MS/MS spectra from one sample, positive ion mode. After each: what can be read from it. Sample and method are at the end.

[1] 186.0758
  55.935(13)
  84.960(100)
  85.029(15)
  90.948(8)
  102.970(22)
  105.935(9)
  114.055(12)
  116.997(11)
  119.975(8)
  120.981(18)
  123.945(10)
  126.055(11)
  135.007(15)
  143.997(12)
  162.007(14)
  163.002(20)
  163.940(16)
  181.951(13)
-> Best ion formula, uncertain: C8H12NO4+. Another ion of the same compound would help confirm this. Some main peaks are unassigned, so the spectrum may be mixed. Elutes at 3.3 min.

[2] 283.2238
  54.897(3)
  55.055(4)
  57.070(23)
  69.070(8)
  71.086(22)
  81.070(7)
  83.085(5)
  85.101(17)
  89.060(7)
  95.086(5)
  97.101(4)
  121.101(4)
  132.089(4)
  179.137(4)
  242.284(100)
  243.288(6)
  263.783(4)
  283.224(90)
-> Best ion formula, uncertain: C15H32NaO3+. Another ion of the same compound would help confirm this. Elutes at 6.8 min.

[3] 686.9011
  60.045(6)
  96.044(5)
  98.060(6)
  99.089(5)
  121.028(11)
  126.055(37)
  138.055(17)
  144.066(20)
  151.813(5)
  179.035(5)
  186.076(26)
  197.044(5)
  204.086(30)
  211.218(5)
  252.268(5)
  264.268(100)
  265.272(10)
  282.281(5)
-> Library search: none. No formula scored well. Elutes at 7.5 min.

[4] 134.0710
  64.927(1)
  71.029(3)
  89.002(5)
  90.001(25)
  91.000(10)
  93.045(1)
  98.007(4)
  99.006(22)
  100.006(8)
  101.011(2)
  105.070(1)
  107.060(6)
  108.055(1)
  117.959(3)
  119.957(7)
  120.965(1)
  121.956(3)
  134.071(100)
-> Best ion formula, uncertain: C7H8N3+. This scan alone may not settle the call. Elutes at 7.5 min.

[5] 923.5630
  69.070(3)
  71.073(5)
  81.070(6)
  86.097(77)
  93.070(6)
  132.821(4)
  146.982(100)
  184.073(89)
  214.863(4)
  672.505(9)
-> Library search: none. No formula scored well. Elutes at 7.5 min.

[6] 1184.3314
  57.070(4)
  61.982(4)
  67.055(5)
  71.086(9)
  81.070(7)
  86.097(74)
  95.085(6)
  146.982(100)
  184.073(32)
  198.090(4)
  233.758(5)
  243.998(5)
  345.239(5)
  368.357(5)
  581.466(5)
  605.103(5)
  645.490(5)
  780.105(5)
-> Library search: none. No formula scored well. Elutes at 7.7 min.

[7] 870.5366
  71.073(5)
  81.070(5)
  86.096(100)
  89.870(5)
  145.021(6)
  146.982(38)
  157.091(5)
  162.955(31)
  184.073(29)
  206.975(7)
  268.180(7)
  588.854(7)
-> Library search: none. No formula scored well. Elutes at 7.8 min.

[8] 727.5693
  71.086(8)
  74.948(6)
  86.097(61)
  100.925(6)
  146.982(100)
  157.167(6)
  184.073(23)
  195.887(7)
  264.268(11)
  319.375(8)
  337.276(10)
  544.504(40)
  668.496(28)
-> C39H81N2NaO6P+; most likely C39H81N2O6P as [M+Na]+. No structure assigned. (p = 0.87). Elutes at 8.2 min.
Annotated peaks: 668.496: C36H72NNaO6P+ (loss of C3H9N) | 544.504: C34H67NNaO2+ (loss of C5H14NO4P) | 264.268: C18H34N+ | 146.982: C2H5NaO4P+ | 86.097: C5H12N+ | 71.086: C5H11+

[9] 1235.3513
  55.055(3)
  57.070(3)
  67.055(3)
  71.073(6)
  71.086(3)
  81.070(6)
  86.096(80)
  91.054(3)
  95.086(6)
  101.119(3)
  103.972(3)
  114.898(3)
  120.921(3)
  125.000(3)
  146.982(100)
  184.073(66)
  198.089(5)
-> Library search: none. No formula scored well. Elutes at 8.3 min.

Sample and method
This injection: blank or medium control
